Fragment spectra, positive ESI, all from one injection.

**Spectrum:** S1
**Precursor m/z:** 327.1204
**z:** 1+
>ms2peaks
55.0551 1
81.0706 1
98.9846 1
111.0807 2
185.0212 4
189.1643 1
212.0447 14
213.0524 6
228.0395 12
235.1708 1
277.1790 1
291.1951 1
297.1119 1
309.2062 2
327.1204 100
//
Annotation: By mass alone: 111.0807 C7H11O+. Observed at 3.5 min.

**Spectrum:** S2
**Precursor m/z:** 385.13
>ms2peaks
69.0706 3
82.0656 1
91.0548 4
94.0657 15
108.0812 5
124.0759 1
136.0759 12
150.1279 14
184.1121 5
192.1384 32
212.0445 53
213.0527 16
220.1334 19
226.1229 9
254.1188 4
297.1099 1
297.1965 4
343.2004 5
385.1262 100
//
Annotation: By mass alone: 150.1279 C10H16N+, 136.0759 C8H10NO+, 108.0812 C7H10N+, 94.0657 C6H8N+, 91.0548 C7H7+. Observed at 3.6 min.

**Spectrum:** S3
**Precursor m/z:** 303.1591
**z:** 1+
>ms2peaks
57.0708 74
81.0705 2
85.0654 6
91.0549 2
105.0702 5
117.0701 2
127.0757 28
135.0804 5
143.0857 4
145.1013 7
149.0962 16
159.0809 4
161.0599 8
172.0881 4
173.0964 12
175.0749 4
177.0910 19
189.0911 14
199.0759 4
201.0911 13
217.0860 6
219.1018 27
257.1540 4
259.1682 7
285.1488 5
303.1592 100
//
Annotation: By mass alone: 149.0962 C10H13O+, 145.1013 C11H13+, 143.0857 C11H11+, 135.0804 C9H11O+, 127.0757 C7H11O2+, 105.0702 C8H9+, 85.0654 C5H9O+. Observed at 3.6 min.

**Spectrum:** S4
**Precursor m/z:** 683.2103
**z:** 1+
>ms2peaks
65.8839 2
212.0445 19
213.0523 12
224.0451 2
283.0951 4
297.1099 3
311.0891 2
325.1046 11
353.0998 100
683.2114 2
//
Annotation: Not annotated. Observed at 3.6 min.

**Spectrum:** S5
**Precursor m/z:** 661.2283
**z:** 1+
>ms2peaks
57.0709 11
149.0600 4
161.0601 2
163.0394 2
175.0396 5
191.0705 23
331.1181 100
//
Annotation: Possibly a dimer of the ion at 331.1181. Observed at 3.6 min.

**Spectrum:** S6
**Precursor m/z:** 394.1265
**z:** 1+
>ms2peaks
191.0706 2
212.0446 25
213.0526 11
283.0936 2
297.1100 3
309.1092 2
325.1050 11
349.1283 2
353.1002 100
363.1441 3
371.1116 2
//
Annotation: No confident match or formula. Observed at 3.6 min.

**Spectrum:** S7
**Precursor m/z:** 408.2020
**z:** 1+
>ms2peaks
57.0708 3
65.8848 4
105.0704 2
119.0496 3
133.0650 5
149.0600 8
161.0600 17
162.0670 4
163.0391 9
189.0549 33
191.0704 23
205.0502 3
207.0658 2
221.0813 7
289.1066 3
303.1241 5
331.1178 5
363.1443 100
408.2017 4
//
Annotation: Unassigned. Observed at 3.6 min.

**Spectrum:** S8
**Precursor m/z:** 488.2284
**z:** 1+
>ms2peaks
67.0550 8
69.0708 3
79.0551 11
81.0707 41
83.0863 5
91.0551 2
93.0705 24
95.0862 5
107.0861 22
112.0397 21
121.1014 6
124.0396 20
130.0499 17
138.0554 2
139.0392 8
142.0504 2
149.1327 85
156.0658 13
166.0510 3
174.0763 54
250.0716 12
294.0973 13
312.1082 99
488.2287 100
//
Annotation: By mass alone: 174.0763 C7H12NO4+, 156.0658 C7H10NO3+, 149.1327 C11H17+, 139.0392 C7H7O3+, 130.0499 C5H8NO3+, 124.0396 C6H6NO2+, 121.1014 C9H13+, 112.0397 C5H6NO2+, 107.0861 C8H11+, 93.0705 C7H9+. Observed at 3.7 min.

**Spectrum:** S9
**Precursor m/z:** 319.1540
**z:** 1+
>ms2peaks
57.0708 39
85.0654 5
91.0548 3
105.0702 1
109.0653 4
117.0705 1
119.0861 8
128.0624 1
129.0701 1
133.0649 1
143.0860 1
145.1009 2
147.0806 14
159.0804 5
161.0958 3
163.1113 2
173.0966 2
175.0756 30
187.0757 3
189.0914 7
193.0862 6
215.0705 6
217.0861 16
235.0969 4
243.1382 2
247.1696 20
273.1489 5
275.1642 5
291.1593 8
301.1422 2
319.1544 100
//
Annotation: By mass alone: 159.0804 C11H11O+, 119.0861 C9H11+, 109.0653 C7H9O+, 91.0548 C7H7+, 85.0654 C5H9O+. Observed at 3.7 min.

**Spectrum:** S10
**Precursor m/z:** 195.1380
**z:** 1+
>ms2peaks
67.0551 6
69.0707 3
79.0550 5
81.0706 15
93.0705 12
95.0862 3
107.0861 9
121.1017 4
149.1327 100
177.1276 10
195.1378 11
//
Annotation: By mass alone: 149.1327 C11H17+, 107.0861 C8H11+, 93.0705 C7H9+. Observed at 3.7 min.

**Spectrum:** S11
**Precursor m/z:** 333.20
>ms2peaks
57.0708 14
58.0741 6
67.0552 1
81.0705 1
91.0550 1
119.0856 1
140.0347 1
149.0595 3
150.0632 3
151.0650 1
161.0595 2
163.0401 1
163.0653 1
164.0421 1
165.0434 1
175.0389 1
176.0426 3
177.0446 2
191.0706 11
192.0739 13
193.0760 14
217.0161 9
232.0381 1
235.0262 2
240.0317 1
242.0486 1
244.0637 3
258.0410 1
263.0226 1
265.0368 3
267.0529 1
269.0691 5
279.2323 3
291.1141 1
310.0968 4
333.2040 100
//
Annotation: By mass alone: 119.0856 C9H11+, 81.0705 C6H9+. Observed at 3.7 min.

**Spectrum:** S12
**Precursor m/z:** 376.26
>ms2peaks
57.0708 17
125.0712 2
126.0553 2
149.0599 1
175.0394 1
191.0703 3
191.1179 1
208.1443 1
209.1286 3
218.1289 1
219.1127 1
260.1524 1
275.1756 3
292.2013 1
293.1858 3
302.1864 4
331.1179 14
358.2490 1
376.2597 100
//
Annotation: By mass alone: 126.0553 C6H8NO2+, 125.0712 C6H9N2O+. Observed at 3.7 min.

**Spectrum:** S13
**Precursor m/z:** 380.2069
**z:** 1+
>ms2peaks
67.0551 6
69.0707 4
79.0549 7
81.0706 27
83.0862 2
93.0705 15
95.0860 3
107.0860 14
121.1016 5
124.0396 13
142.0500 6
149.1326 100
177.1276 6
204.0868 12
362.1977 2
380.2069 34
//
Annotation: By mass alone: 149.1326 C11H17+, 142.0500 C6H8NO3+, 124.0396 C6H6NO2+, 107.0860 C8H11+, 93.0705 C7H9+. Observed at 3.8 min.

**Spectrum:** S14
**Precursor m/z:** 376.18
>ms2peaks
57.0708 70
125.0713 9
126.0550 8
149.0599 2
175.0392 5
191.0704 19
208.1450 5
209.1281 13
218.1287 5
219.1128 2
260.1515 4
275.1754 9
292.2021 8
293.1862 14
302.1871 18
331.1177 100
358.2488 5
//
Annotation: By mass alone: 126.0550 C6H8NO2+, 125.0713 C6H9N2O+. Observed at 3.8 min.

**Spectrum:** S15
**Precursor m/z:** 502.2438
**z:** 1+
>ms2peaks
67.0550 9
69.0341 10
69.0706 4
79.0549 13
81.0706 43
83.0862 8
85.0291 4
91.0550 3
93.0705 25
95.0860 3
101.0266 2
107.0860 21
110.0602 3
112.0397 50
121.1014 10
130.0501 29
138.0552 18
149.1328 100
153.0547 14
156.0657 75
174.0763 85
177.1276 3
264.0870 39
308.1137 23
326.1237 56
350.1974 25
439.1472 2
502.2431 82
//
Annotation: By mass alone: 174.0763 C7H12NO4+, 156.0657 C7H10NO3+, 153.0547 C8H9O3+, 149.1328 C11H17+, 138.0552 C7H8NO2+, 130.0501 C5H8NO3+, 121.1014 C9H13+, 112.0397 C5H6NO2+, 107.0860 C8H11+, 93.0705 C7H9+, 69.0341 C4H5O+. Observed at 3.8 min.

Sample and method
Organism or sample type: Nigrospora oryzae
Mass spectrometer: Q Exactive Plus
Preparation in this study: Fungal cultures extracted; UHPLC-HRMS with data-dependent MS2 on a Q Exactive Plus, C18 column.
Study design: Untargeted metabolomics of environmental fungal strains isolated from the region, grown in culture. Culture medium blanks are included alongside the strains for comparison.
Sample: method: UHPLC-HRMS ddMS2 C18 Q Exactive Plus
Dataset: environmental fungi dataset 01
Tags: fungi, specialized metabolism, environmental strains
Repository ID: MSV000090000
